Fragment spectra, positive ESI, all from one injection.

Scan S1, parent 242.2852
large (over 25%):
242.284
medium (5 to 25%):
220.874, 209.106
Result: Best ion formula, uncertain: C16H36N+. A better scan would help confirm this. RT = 8.2 min

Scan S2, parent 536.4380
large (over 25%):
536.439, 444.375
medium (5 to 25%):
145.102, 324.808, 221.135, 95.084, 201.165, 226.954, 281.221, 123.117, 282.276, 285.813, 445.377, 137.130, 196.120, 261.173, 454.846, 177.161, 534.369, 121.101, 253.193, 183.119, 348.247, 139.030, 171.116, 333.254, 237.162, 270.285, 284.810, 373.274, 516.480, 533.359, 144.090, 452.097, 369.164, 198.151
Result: By mass alone: 145.102 C11H13+, 123.117 C9H15+, 121.101 C9H13+. RT = 9.0 min

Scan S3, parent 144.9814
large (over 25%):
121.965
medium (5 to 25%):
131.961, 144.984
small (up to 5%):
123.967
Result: Likely inorganic or metal-containing ion. Estimated probability 0.80. RT = 8.8 min

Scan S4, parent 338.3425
large (over 25%):
338.343 [precursor]
medium (5 to 25%):
321.317 [C22H41O+ loss of NH3], 83.084 [C6H11+]
small (up to 5%):
303.307, 95.084, 97.100 [C7H13+], 322.318, 111.116 [C8H15+], 114.092 [C6H12NO+], 198.187, 121.100, 149.135, 100.076 [C5H10NO+], 123.117 [C9H15+], 139.113 [C9H15O+], 109.099, 254.249 [C16H32NO+ loss of C6H12], 111.080 [C7H11O+], 226.216 [C14H28NO+], 125.098, 98.105, 128.107 [C7H14NO+], 81.069 [C6H9+], 135.119, 170.154 [C10H20NO+], 85.101 [C6H13+], 240.220, 269.269, 304.311, 163.148 [C12H19+], 125.132 [C9H17+], 268.264 [C17H34NO+ loss of C5H10], 86.097 [C5H12N+], 223.208, 255.251, 184.173
Result: Tentatively the lipid FA 22:1 amide (C22H43NO, [M+H]+). Estimated probability 0.56. RT = 8.3 min

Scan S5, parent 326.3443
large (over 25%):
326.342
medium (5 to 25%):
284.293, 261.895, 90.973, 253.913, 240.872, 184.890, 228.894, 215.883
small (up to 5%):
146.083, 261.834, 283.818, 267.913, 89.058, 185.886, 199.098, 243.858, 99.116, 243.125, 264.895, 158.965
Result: Best ion formula, uncertain: C21H44NO+. A better scan would help confirm this. RT = 8.3 min

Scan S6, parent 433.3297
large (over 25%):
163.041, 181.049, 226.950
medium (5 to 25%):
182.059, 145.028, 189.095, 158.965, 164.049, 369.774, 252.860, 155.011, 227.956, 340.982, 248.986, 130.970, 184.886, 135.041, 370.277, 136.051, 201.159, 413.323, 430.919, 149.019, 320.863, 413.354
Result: Best ion formula, uncertain: C27H45O4+. A better scan would help confirm this. Much of the strong signal is not assigned to this ion. RT = 8.6 min

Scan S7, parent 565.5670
large (over 25%):
565.567 [precursor], 282.281 [C18H36NO+], 310.310 [C20H40NO+]
medium (5 to 25%):
299.307 [C18H39N2O+], 327.340, 281.295 [C18H37N2+], 309.329 [C20H41N2+], 352.805, 190.903, 300.285, 283.280, 563.434, 311.316, 563.374
small (up to 5%):
221.151, 350.819, 284.814, 135.112 [C5H15N2O2+], 300.313, 327.311, 346.790, 541.243, 546.543, 562.456, 90.976, 228.961, 284.285, 430.840, 563.326, 159.015, 295.275 [C18H35N2O+], 461.282, 117.089, 226.952, 444.378, 562.506
Result: [M+H]+ of C36H72N2O2; a weak lead is N-[2-(hexadecanoylamino)ethyl]octadecanamide, CCCCCCCCCCCCCCCCCC(=O)NCCNC(=O)CCCCCCCCCCCCCCC or something close to it. Estimated probability 0.69. RT = 8.8 min.
Structure candidates for C36H72N2O2 [M+H]+, most likely first: N-[2-(hexadecanoylamino)ethyl]octadecanamide, CCCCCCCCCCCCCCCCCC(=O)NCCNC(=O)CCCCCCCCCCCCCCC: 69%; none of these: 31%

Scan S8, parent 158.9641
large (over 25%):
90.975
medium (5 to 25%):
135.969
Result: Reads as salt cluster ion (C2H2O4Na3+). A better scan would help confirm this. Estimated probability 0.84. RT = 9.0 min

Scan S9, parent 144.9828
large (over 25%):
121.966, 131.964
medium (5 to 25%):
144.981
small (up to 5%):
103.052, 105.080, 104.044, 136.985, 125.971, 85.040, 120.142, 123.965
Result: Likely inorganic or metal-containing ion. Estimated probability 0.80. RT = 8.7 min

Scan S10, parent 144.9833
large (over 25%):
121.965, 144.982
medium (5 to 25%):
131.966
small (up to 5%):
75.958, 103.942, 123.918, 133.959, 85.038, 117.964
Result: Likely inorganic or metal-containing ion. Estimated probability 0.80. RT = 8.8 min

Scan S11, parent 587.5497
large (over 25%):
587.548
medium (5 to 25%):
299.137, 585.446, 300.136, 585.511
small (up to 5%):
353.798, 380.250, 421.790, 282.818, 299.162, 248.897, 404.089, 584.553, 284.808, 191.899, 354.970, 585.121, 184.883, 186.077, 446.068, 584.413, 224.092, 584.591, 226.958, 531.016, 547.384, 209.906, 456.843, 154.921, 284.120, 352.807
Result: Best ion formula, uncertain: C36H72N2NaO2+. This ion alone may not settle the call. RT = 8.8 min

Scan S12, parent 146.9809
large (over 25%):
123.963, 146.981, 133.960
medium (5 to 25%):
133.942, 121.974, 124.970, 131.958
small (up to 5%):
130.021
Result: Likely inorganic or metal-containing ion. Estimated probability 0.80. RT = 8.9 min

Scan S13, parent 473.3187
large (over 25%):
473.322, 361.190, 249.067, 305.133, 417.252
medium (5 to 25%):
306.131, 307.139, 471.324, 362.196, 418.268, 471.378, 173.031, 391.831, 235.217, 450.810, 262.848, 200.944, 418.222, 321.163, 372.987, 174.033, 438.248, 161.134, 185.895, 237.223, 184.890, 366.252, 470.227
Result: Best ion formula, uncertain: C29H46O3P+. A better scan would help confirm this. RT = 8.2 min

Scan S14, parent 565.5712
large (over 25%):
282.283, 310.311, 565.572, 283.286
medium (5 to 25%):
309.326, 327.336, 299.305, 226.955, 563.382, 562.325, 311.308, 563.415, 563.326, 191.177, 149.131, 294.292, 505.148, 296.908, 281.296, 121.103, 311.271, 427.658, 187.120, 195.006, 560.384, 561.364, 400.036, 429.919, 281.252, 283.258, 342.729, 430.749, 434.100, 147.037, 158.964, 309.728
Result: Composition C36H73N2O2+; not identified further. A better scan would help confirm this. RT = 8.8 min

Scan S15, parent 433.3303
large (over 25%):
181.049 [C9H9O4+], 163.038 [C9H7O3+]
medium (5 to 25%):
182.054, 158.964, 252.879, 320.856, 433.333 [precursor], 263.849, 224.048, 226.952, 349.218, 113.117, 222.973, 321.858, 388.853, 431.320, 184.877, 293.877, 203.174, 162.976, 199.044, 287.952, 322.240, 204.878, 347.781, 371.177, 90.976
small (up to 5%):
137.133 [C10H17+], 223.042, 135.045 [C8H7O2+], 164.039, 330.093, 393.168
Result: Best ion formula, uncertain: C27H45O4+. Estimated probability 0.56. RT = 8.5 min.
Structure candidates for C27H44O4 [M+H]+, most likely first: 1-O-methyl 4-O-octadecyl benzene-1,4-dicarboxylate, CCCCCCCCCCCCCCCCCCOC(=O)c1ccc(C(=O)OC)cc1: 15%; octadecyl (E)-3-(3,4-dihydroxyphenyl)prop-2-enoate, CCCCCCCCCCCCCCCCCCOC(=O)C=Cc1ccc(O)c(O)c1: 4%; dinonyl 4-methylbenzene-1,2-dicarboxylate, CCCCCCCCCOC(=O)c1ccc(C)cc1C(=O)OCCCCCCCCC: 4%; none of these: 77%

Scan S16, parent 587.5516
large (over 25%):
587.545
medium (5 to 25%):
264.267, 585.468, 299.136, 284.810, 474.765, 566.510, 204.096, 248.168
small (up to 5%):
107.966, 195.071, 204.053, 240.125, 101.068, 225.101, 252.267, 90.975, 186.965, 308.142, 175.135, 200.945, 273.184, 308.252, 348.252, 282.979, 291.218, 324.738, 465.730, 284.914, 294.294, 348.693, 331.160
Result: Best ion formula, uncertain: C36H72N2NaO2+. This ion alone may not settle the call. RT = 8.8 min

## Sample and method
Organism: Homo sapiens
Mass spectrometer: impact
Study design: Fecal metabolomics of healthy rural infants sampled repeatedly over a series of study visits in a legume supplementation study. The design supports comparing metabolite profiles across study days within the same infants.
Time: day 24
Extract: ethanol-water (9:1)
Clinical group: healthy
Material: feces
Method: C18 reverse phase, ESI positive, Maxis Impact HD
Project: Malawi Legume Study
